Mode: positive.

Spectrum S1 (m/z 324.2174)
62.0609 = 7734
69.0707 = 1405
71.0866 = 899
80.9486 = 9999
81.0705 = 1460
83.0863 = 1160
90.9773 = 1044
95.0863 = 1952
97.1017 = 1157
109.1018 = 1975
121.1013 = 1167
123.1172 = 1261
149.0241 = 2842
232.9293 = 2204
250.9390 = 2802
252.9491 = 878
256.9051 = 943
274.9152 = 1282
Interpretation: Fragments with one fitting formula: 121.1013 C9H13+, 109.1018 C8H13+, 97.1017 C7H13+, 95.0863 C7H11+, 83.0863 C6H11+, 81.0705 C6H9+, 71.0866 C5H11+, 69.0707 C5H9+, 62.0609 C2H8NO+. tR 4.0 min.

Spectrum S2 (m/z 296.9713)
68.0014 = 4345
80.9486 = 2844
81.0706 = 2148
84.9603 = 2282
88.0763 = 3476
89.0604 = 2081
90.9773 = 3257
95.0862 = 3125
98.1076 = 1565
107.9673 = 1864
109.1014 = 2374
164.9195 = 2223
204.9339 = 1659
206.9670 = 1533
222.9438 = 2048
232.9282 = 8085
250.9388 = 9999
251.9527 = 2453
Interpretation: Fragments with one fitting formula: 95.0862 C7H11+, 89.0604 C4H9O2+, 88.0763 C4H10NO+, 81.0706 C6H9+. Often a marker: 89.0604 (polyethylene glycol unit); isomers are possible. tR 4.0 min.

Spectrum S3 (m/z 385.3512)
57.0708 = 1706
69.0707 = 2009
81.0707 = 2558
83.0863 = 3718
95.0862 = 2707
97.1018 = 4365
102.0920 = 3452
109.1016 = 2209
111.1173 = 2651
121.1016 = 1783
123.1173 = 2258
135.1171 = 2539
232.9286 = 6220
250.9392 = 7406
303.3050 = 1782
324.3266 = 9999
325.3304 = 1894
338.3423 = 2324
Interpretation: The ion is C23H46NO3+. The selected precursor is its M+1 isotope peak. Confidence 0.96. tR 4.0 min.

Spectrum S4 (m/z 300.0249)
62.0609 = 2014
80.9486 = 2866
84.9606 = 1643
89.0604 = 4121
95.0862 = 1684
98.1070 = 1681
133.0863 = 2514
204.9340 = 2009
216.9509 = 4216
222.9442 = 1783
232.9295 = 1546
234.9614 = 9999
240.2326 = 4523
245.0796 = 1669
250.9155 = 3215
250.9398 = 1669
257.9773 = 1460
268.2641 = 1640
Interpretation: Fragments with one fitting formula: 95.0862 C7H11+, 89.0604 C4H9O2+, 62.0609 C2H8NO+. Often a marker: 89.0604 (polyethylene glycol unit); isomers are possible. tR 4.1 min.

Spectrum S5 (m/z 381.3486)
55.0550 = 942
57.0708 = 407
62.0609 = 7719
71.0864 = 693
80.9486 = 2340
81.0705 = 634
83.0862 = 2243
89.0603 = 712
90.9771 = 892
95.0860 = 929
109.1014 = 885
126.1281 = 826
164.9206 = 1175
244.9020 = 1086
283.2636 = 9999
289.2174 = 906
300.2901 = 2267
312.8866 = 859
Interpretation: Candidate ion formulas, none certain: C23H45N2O2+, score 0.52. If right, neutral C23H44N2O2, [M+H]+. If C23H45N2O2+: fragments: 300.2901 C18H38NO2+, 283.2636 C18H35O2+, 126.1281 C8H16N+, 109.1014 C8H13+, 95.0860 C7H11+, 83.0862 C6H11+, 81.0705 C6H9+, 71.0864 C5H11+, 62.0609 C2H8NO+, 57.0708 C4H9+, 55.0550 C4H7+. tR 4.1 min.

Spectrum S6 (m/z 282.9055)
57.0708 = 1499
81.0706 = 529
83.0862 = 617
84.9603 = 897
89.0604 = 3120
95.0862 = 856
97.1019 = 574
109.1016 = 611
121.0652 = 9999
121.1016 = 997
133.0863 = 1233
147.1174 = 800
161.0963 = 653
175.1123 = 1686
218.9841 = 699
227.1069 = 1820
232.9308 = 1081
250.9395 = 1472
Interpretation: Fragments with one fitting formula: 81.0706 C6H9+, 57.0708 C4H9+. tR 4.1 min.

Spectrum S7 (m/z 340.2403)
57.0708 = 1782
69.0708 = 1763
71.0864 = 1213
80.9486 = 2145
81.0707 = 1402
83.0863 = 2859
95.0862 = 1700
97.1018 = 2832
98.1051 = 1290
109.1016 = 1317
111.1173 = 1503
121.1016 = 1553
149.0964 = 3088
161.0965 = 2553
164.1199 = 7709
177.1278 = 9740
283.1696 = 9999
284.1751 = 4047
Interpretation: Fragments with one fitting formula: 121.1016 C9H13+, 111.1173 C8H15+, 109.1016 C8H13+, 97.1018 C7H13+, 95.0862 C7H11+, 83.0863 C6H11+, 81.0707 C6H9+, 71.0864 C5H11+, 69.0708 C5H9+, 57.0708 C4H9+. tR 4.1 min.

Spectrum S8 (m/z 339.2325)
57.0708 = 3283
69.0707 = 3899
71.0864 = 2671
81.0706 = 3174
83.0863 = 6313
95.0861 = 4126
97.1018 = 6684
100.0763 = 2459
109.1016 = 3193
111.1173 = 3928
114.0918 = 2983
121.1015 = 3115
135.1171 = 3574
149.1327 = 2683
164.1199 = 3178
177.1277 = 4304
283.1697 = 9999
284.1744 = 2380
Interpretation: Mass differences fit C4H8 to 283.1697. Fragments with one fitting formula: 149.1327 C11H17+, 135.1171 C10H15+, 121.1015 C9H13+, 111.1173 C8H15+, 109.1016 C8H13+, 100.0763 C5H10NO+, 97.1018 C7H13+, 95.0861 C7H11+, 83.0863 C6H11+, 81.0706 C6H9+, 71.0864 C5H11+, 69.0707 C5H9+, 57.0708 C4H9+. tR 4.1 min.

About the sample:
Organism: Mus musculus
Acquired on: Q Exactive Plus
Study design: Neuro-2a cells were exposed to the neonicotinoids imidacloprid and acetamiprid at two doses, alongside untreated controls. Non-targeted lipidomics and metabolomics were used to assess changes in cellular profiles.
This injection: material: cells; treatment: imidacloprid; strain: Neuro-2a
Title: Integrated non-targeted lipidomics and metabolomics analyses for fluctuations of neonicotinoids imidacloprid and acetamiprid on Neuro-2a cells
